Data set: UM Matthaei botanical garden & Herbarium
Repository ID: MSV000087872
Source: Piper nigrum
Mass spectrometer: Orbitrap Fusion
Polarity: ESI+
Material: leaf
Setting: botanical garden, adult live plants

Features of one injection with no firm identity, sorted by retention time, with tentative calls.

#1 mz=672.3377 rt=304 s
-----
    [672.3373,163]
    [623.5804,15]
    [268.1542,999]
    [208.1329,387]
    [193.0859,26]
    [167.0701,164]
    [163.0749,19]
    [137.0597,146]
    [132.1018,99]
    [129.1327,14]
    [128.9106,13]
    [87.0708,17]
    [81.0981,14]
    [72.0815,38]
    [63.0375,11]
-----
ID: Formula candidates: C36H50NO11+ (82% of fragment height). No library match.

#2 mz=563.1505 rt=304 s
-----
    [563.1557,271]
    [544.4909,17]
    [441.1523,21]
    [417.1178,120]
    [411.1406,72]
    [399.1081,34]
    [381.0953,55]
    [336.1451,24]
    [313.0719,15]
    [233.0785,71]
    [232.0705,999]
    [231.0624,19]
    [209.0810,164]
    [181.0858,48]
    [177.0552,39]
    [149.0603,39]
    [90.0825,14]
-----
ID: Formula candidates: C25H27N2O13+ (87% of fragment height). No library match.

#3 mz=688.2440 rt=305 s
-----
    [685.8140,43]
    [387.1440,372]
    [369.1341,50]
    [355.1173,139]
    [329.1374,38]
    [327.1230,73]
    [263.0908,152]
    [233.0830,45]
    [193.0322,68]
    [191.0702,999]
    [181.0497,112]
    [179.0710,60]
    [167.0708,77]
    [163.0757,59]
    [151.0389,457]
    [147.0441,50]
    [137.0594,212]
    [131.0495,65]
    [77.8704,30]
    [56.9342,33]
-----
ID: Ion formula probably C34H42NO12S+. Confidence 0.53.
Fragment ions: 387.1440 = C21H23O7+; 369.1341 = C21H21O6+; 327.1230 = C19H19O5+; 263.0908 = C14H15O5+; 193.0322 = C10H9O2S+; 191.0702 = C11H11O3+; 181.0497 = C9H9O4+; 179.0710 = C10H11O3+; 167.0708 = C9H11O3+; 163.0757 = C10H11O2+; 151.0389 = C8H7O3+; 147.0441 = C9H7O2+; 137.0594 = C8H9O2+; 131.0495 = C9H7O+

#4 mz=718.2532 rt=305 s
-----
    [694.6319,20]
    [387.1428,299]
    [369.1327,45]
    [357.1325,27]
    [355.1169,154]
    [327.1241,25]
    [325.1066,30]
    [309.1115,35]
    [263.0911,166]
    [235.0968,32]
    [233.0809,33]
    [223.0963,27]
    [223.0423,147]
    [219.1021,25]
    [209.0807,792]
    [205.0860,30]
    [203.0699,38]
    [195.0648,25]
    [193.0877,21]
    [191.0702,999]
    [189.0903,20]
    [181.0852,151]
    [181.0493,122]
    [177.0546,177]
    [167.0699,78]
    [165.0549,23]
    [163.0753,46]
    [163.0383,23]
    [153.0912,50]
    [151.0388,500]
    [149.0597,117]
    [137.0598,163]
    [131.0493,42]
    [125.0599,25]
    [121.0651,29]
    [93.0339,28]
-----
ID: Formula candidates: C31H44NO18+ (95% of fragment height). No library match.

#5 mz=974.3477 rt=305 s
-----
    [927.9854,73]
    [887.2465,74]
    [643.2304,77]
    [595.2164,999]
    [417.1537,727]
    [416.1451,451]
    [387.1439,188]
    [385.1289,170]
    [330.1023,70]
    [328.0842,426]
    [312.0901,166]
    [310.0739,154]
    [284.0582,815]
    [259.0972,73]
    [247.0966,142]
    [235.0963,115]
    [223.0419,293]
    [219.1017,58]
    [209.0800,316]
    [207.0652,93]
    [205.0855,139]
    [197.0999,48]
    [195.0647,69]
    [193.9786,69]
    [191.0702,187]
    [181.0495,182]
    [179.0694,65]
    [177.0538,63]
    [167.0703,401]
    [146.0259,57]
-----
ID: Ion formula probably C47H57N3NaO18+. Another ion of the same compound would help confirm this. Confidence 0.69.
Fragment ions: 887.2465 = C42H44N2NaO18+ (C5H13N lost); 385.1289 = C21H21O7+; 312.0901 = C8H19NNaO10+; 259.0972 = C15H15O4+; 247.0966 = C14H15O4+; 235.0963 = C13H15O4+; 219.1017 = C13H15O3+; 209.0800 = C9H11N3O3+•; 207.0652 = C11H11O4+; 205.0855 = C12H13O3+; 195.0647 = C10H11O4+; 191.0702 = C11H11O3+; 181.0495 = C9H9O4+; 167.0703 = C9H11O3+

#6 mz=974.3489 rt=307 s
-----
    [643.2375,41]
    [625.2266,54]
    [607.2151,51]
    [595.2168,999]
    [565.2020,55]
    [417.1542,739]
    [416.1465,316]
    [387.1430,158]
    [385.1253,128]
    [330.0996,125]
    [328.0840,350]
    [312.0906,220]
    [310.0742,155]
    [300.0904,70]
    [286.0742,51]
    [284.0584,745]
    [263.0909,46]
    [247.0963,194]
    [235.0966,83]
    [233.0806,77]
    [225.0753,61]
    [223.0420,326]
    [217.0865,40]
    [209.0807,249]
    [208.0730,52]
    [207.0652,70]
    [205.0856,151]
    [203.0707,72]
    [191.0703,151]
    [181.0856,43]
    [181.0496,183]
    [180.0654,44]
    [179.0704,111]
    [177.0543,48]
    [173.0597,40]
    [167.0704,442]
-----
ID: Ion formula probably C47H57N3NaO18+. Another ion of the same compound would help confirm this. Confidence 0.74.
Fragment ions: 330.0996 = C21H13N3Na+; 312.0906 = C8H19NNaO10+; 263.0909 = C14H15O5+; 247.0963 = C14H15O4+; 235.0966 = C13H15O4+; 233.0806 = C13H13O4+; 225.0753 = C11H13O5+; 209.0807 = C11H13O4+; 207.0652 = C11H11O4+; 205.0856 = C12H13O3+; 203.0707 = C12H11O3+; 191.0703 = C11H11O3+; 181.0856 = C10H13O3+; 181.0496 = C9H9O4+; 180.0654 = C9H10NO3+; 179.0704 = C10H11O3+; 177.0543 = C10H9O3+; 167.0704 = C9H11O3+

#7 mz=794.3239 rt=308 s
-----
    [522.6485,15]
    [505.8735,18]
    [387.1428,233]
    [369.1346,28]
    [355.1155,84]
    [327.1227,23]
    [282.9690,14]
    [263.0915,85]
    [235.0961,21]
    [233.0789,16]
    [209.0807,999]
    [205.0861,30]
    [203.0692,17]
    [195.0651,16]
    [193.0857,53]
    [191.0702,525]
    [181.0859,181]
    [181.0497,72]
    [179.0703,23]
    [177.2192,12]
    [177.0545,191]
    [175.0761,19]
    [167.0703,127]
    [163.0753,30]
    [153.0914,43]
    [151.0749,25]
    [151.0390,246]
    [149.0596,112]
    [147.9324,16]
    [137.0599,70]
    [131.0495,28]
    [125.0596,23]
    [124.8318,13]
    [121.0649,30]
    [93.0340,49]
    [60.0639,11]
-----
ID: Tentatively COc1cc(C(O)C(CO)Oc2c(OC)cc(C3OC(c4cc(OC)c(O)c(OC)c4)C4COCC34)cc2OC)ccc1OC1OC(CO)C(O)C(O)C1O or a related isomer (C38H48O17, [M+NH4]+). Class: Lignan glycosides. Confidence 0.52.
Fragment ions: 387.1428 = C21H23O7+; 263.0915 = C14H15O5+; 209.0807 = C11H13O4+; 193.0857 = C11H13O3+; 191.0702 = C11H11O3+; 181.0859 = C10H13O3+; 181.0497 = C9H9O4+; 177.0545 = C10H9O3+; 167.0703 = C9H11O3+; 153.0914 = C9H13O2+; 151.0390 = C8H7O3+; 149.0596 = C9H9O2+; 137.0599 = C8H9O2+; 93.0340 = C6H5O+

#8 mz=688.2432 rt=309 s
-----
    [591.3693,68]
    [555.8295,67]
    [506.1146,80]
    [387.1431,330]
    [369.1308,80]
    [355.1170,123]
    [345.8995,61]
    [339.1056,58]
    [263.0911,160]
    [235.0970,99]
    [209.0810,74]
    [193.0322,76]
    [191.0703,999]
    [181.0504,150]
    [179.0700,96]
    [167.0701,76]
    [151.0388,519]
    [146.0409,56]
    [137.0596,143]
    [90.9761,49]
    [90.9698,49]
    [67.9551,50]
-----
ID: Ion formula probably C34H42NO12S+. Confidence 0.53.
Fragment ions: 506.1146 = C23H24NO10S+ (C11H18O2 lost); 369.1308 = C25H21OS+; 339.1056 = C20H19O3S+; 263.0911 = C14H15O5+; 235.0970 = C13H15O4+; 209.0810 = C11H13O4+; 193.0322 = C10H9O2S+; 191.0703 = C11H11O3+; 181.0504 = C9H9O4+; 179.0700 = C10H11O3+; 167.0701 = C9H11O3+; 151.0388 = C8H7O3+; 137.0596 = C8H9O2+

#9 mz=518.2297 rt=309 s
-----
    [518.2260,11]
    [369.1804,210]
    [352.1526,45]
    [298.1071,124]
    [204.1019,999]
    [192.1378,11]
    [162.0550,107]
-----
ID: Likely formula C29H31N3O6 ([M+H]+, ion C29H32N3O6+). Confidence 0.71.
Fragment ions: 518.2260 = C29H32N3O6+ (precursor); 369.1804 = C21H25N2O4+ (C8H7NO2 lost); 352.1526 = C16H22N3O6+ (C13H10 lost); 298.1071 = C17H16NO4+; 204.1019 = C12H14NO2+; 162.0550 = C9H8NO2+

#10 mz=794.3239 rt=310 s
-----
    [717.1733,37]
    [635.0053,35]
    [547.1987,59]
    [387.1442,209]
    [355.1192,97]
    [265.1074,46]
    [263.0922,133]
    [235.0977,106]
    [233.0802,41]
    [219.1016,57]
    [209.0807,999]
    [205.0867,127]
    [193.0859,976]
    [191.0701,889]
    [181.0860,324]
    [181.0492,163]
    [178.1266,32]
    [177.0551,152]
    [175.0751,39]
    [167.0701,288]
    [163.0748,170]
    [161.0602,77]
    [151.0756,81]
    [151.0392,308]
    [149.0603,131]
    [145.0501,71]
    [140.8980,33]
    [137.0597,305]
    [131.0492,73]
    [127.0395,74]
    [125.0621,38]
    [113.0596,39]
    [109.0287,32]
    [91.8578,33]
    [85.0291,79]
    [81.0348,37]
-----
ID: Tentatively COc1cc(C(O)C(CO)Oc2c(OC)cc(C3OC(c4cc(OC)c(O)c(OC)c4)C4COCC34)cc2OC)ccc1OC1OC(CO)C(O)C(O)C1O or a related isomer (C38H48O17, [M+NH4]+). Class: Lignan glycosides. Confidence 0.52.
Fragment ions: 387.1442 = C21H23O7+; 355.1192 = C20H19O6+; 265.1074 = C14H17O5+; 263.0922 = C14H15O5+; 235.0977 = C13H15O4+; 233.0802 = C13H13O4+; 219.1016 = C13H15O3+; 209.0807 = C11H13O4+; 205.0867 = C12H13O3+; 193.0859 = C11H13O3+; 191.0701 = C11H11O3+; 181.0860 = C10H13O3+; 181.0492 = C9H9O4+; 177.0551 = C10H9O3+; 167.0701 = C9H11O3+; 163.0748 = C10H11O2+; 161.0602 = C10H9O2+; 151.0756 = C9H11O2+; 151.0392 = C8H7O3+; 149.0603 = C9H9O2+; 145.0501 = C6H9O4+; 137.0597 = C8H9O2+; 131.0492 = C9H7O+; 127.0395 = C6H7O3+; 85.0291 = C4H5O2+

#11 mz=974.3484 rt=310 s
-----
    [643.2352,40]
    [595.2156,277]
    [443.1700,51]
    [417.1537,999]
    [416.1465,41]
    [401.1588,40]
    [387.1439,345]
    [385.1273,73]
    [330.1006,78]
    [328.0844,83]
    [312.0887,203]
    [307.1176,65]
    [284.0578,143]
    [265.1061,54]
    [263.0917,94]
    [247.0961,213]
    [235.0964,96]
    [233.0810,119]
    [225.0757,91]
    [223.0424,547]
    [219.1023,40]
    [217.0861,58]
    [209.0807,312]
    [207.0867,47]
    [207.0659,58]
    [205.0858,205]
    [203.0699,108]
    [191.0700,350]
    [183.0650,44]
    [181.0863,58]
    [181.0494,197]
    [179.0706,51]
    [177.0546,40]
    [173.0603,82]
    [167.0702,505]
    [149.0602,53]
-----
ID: Ion formula probably C47H57N3NaO18+. Another ion of the same compound would help confirm this. Confidence 0.67.
Fragment ions: 330.1006 = C21H13N3Na+; 312.0887 = C17H14NO5+; 307.1176 = C16H19O6+; 263.0917 = C14H15O5+; 247.0961 = C14H15O4+; 235.0964 = C13H15O4+; 233.0810 = C13H13O4+; 225.0757 = C11H13O5+; 223.0424 = C5H12NaO8+; 217.0861 = C13H13O3+; 209.0807 = C11H13O4+; 207.0867 = C8H15O6+; 207.0659 = C11H11O4+; 205.0858 = C12H13O3+; 203.0699 = C12H11O3+; 191.0700 = C11H11O3+; 183.0650 = C9H11O4+; 181.0863 = C10H13O3+; 181.0494 = C9H9O4+; 179.0706 = C10H11O3+; 173.0603 = C11H9O2+; 167.0702 = C9H11O3+; 149.0602 = C9H9O2+

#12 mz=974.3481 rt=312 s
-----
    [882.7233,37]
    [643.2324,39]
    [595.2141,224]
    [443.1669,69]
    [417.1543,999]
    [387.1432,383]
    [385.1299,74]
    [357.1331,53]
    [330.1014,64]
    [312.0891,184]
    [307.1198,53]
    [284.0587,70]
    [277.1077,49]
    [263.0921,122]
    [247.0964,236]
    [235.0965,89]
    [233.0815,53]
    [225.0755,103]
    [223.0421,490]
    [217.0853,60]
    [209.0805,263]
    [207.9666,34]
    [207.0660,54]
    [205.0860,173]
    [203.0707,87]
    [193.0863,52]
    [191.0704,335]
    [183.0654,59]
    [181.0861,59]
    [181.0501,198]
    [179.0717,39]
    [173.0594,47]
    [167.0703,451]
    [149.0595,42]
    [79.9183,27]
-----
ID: Ion formula probably C47H57N3NaO18+. Another ion of the same compound would help confirm this. Confidence 0.77.
Fragment ions: 312.0891 = C8H19NNaO10+; 307.1198 = C20H16N2Na+; 284.0587 = C6H15NNaO10+; 277.1077 = C15H17O5+; 263.0921 = C14H15O5+; 247.0964 = C14H15O4+; 235.0965 = C13H15O4+; 233.0815 = C13H13O4+; 225.0755 = C11H13O5+; 223.0421 = C5H12NaO8+; 209.0805 = C11H13O4+; 207.0660 = C11H11O4+; 205.0860 = C12H13O3+; 203.0707 = C12H11O3+; 193.0863 = C11H13O3+; 191.0704 = C11H11O3+; 183.0654 = C9H11O4+; 181.0861 = C10H13O3+; 181.0501 = C9H9O4+; 173.0594 = C11H9O2+; 167.0703 = C9H11O3+; 149.0595 = C9H9O2+

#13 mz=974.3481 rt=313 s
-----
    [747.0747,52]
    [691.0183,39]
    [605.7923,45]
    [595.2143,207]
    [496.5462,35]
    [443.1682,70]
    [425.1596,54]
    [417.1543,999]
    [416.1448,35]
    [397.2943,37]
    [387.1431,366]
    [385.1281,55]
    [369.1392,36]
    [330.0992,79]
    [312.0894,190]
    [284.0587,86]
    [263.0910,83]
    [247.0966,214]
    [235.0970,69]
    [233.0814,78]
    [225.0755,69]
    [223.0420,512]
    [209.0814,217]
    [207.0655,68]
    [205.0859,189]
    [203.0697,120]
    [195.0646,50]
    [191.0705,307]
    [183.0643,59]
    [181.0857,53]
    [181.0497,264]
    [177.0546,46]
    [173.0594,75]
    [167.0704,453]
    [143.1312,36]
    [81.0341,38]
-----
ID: Ion formula probably C47H57N3NaO18+. Another ion of the same compound would help confirm this. Confidence 0.86.
Fragment ions: 312.0894 = C8H19NNaO10+; 284.0587 = C6H15NNaO10+; 263.0910 = C14H15O5+; 247.0966 = C14H15O4+; 235.0970 = C13H15O4+; 233.0814 = C13H13O4+; 225.0755 = C11H13O5+; 209.0814 = C11H13O4+; 207.0655 = C11H11O4+; 205.0859 = C12H13O3+; 203.0697 = C12H11O3+; 191.0705 = C11H11O3+; 181.0857 = C10H13O3+; 181.0497 = C9H9O4+; 177.0546 = C10H9O3+; 173.0594 = C11H9O2+; 167.0704 = C9H11O3+

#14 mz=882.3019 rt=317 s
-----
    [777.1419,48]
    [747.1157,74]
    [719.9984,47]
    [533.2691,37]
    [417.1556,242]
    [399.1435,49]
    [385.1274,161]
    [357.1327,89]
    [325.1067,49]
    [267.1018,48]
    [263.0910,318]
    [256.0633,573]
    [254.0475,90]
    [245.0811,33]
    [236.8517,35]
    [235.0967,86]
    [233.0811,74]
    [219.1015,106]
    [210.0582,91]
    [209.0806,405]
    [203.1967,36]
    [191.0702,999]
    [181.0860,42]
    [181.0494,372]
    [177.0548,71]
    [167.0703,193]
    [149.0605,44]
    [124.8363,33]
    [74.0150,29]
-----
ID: Ion formula probably C40H52NO21+. A better scan would help confirm this. Confidence 0.83.
Fragment ions: 417.1556 = C22H25O8+; 399.1435 = C22H23O7+; 385.1274 = C21H21O7+; 357.1327 = C20H21O6+; 325.1067 = C19H17O5+; 267.1018 = C17H15O3+; 263.0910 = C14H15O5+; 235.0967 = C13H15O4+; 233.0811 = C13H13O4+; 219.1015 = C13H15O3+; 209.0806 = C11H13O4+; 191.0702 = C11H11O3+; 181.0860 = C10H13O3+; 181.0494 = C9H9O4+; 177.0548 = C10H9O3+; 167.0703 = C9H11O3+; 149.0605 = C9H9O2+

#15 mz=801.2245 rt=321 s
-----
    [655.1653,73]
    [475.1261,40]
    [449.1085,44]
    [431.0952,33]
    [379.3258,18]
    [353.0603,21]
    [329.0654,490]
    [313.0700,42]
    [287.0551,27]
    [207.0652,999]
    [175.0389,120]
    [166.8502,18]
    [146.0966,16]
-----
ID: Tentatively 6'''-O-Sinapoylsaponarin, COc1cc(C=CC(=O)OCC2OC(Oc3cc4oc(-c5ccc(O)cc5)cc(=O)c4c(O)c3C3OC(CO)C(O)C(O)C3O)C(O)C(O)C2O)cc(OC)c1O or a related isomer (C38H40O19, [M+H]+). Class: Flavonoids. Confidence 0.52.
Possible structures for C38H40O19 [M+H]+ (probability): 6'''-O-Sinapoylsaponarin, COc1cc(C=CC(=O)OCC2OC(Oc3cc4oc(-c5ccc(O)cc5)cc(=O)c4c(O)c3C3OC(CO)C(O)C(O)C3O)C(O)C(O)C2O)cc(OC)c1O: 0.10; 2''-O-(6-sinapoylglucosyl)isovitexin, COc1cc(C=CC(=O)OCC2OC(OC3C(c4c(O)cc5oc(-c6ccc(O)cc6)cc(=O)c5c4O)OC(CO)C(O)C3O)C(O)C(O)C2O)cc(OC)c1O: 0.07; not listed: 0.83
Fragment ions: 655.1653 = C32H31O15+ (C6H10O4 lost); 449.1085 = C21H21O11+; 329.0654 = C17H13O7+; 313.0700 = C17H13O6+; 207.0652 = C11H11O4+; 175.0389 = C10H7O3+

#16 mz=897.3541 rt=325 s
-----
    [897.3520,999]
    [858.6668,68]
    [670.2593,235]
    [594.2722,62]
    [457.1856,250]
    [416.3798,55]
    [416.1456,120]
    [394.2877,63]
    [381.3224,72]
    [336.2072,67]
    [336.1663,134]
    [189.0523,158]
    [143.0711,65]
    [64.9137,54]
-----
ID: Likely formula C44H58O18 ([M+Na]+, ion C44H58NaO18+). A better scan would help confirm this. Confidence 0.75.
Possible structures for C44H58O18 [M+Na]+ (probability): COc1cc(C(O)C(CO)Oc2c(OC)cc(CC(CO)C(CO)Cc3cc(OC)c(OC(CO)C(O)c4cc(OC)c(O)c(OC)c4)c(OC)c3)cc2OC)cc(OC)c1O (in silico): 0.14; not listed: 0.86
Fragment ions: 897.3520 = C44H58NaO18+ (precursor); 670.2593 = C33H43NaO13+•; 394.2877 = C27H38O2+•; 189.0523 = C9H10NaO3+; 143.0711 = C7H11O3+
